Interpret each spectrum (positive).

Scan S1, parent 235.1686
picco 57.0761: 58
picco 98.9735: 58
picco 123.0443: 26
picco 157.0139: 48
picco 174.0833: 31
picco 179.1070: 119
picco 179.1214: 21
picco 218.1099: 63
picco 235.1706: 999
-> Best ion formula, uncertain: C15H23O2+. The call may need more than this one scan. tR 7.8 min.

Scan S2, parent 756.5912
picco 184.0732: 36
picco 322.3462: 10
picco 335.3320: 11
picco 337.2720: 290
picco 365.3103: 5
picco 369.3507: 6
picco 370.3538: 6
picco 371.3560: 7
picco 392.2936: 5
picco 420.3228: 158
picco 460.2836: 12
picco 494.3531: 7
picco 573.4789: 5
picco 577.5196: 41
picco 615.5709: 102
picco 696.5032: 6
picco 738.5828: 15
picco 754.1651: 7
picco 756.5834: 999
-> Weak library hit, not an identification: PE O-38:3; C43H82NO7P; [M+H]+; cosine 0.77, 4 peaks. Candidate ion formulas, none certain: C43H83NO7P+, score 0.80; C50H78NO4+, score 0.16. If right, neutral C43H82NO7P, [M+H]+. Neutral losses: C2H8NO4P to 615.5709. tR 7.9 min.

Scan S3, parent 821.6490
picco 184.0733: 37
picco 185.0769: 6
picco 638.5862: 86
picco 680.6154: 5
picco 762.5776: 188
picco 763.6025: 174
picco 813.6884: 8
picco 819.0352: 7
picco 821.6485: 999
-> Peaks explained: 763.6025 C44H85NaO6P+, 762.5776 C43H82NNaO6P+. Likely the lipid SM 41:2;O2 (C46H91N2O6P, [M+Na]+). Confidence 0.90. tR 7.8 min.

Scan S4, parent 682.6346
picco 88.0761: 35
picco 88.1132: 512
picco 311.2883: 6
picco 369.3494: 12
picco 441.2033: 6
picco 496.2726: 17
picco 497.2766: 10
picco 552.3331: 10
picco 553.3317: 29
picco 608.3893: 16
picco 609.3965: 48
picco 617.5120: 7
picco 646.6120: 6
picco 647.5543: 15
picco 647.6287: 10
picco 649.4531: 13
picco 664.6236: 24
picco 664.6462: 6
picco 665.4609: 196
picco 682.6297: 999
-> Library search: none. Formula: undetermined. By mass alone: 88.1132 C5H14N+, 88.0761 C4H10NO+. tR 7.9 min.

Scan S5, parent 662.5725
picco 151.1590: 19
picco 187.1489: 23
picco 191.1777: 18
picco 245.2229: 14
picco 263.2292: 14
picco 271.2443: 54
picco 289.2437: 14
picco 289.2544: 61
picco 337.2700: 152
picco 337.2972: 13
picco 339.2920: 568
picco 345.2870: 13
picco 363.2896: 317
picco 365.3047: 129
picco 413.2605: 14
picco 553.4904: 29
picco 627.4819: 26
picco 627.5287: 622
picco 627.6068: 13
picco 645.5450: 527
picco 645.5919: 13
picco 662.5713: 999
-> Peaks explained: 645.5450 C41H73O5+, 365.3047 C23H41O3+, 363.2896 C23H39O3+, 289.2544 C20H33O+. Ion formula C41H76NO5+; adduct and structure open. Likely class: Glycerolipids. Confidence 0.99. tR 7.8 min.

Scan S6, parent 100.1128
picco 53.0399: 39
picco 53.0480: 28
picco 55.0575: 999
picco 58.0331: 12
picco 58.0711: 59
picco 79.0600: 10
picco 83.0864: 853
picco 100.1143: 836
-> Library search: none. Formula: undetermined. Neutral losses: NH3 to 83.0864. By mass alone: 83.0864 C6H11+. tR 7.8 min.

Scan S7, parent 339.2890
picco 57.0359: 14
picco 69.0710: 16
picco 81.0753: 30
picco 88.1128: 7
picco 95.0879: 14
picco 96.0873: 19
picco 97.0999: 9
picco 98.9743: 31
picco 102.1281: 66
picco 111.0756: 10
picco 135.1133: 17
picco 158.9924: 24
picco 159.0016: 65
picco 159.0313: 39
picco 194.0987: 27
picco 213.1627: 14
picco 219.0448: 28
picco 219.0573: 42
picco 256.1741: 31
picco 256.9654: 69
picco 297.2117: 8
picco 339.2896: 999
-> Best ion formula, uncertain: C21H39O3+. May be an in-source fragment. tR 7.8 min.

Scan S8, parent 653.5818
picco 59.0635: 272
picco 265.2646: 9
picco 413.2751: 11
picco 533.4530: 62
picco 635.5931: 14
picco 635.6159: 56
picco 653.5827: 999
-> Best ion formula, uncertain: C42H78NaO3+. This ion alone may not settle the call. tR 7.9 min.

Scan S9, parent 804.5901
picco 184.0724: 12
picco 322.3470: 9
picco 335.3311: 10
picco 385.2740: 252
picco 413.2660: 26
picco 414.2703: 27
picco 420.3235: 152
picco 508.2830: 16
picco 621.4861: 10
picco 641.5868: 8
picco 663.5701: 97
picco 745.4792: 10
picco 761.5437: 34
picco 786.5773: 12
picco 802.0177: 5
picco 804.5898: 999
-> Main product ions: 786.5773 C47H81NO6P+, 508.2830 C27H43NO6P+, 420.3235 C22H47NO4P+, 413.2660 C19H42O7P+, 335.3311 C23H43O+, 184.0724 C5H15NO4P+. Likely the lipid PE O-42:7 (C47H82NO7P, [M+H]+). Confidence 0.73. tR 7.8 min.

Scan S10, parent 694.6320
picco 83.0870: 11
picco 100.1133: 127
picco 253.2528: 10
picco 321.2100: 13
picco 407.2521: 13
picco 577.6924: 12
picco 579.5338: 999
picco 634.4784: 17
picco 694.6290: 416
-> Peaks explained: 579.5338 C37H71O4+, 100.1133 C6H14N+. Best ion formula, uncertain: C43H84NO5+. Confidence 0.70. tR 7.9 min.

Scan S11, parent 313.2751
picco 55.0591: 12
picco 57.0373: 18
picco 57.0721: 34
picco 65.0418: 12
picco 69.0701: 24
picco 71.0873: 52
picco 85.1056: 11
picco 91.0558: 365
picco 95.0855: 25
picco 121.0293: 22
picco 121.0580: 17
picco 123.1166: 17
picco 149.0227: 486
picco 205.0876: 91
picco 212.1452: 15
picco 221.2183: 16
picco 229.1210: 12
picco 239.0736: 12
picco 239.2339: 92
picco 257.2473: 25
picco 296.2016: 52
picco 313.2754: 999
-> Ion formula C19H37O3+; adduct and structure open. May be an in-source fragment. tR 7.9 min.

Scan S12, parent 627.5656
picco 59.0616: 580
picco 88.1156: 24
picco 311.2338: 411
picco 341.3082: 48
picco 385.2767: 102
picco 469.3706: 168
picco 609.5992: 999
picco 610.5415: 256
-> Ion formula C37H75N2O5+; adduct and structure open. This ion alone may not settle the call. tR 7.9 min.

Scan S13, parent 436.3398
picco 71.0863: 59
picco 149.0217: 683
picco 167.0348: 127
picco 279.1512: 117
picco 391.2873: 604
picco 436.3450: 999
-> C26H46NO4+; most likely C26H42O4 as [M+NH4]+. No structure assigned. tR 7.8 min.

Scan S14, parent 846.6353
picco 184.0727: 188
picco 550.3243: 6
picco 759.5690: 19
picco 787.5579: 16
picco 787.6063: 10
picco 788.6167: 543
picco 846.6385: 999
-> Best ion formula, uncertain: C48H90NNaO7P+. This ion alone may not settle the call. tR 7.7 min.

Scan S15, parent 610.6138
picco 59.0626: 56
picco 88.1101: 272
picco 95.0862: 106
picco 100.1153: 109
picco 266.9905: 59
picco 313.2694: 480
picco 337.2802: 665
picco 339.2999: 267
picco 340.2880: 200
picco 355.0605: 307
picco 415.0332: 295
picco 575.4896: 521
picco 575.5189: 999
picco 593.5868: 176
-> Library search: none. Formula: undetermined. Neutral losses: NH3 to 593.5868. By mass alone: 95.0862 C7H11+. tR 8.0 min.

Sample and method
Source: Mus musculus
Study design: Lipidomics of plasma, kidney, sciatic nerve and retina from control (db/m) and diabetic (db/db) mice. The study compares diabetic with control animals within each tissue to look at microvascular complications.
Genotype: db/db
Enos background: +/+
Health: diabetic
Material: plasma
Title: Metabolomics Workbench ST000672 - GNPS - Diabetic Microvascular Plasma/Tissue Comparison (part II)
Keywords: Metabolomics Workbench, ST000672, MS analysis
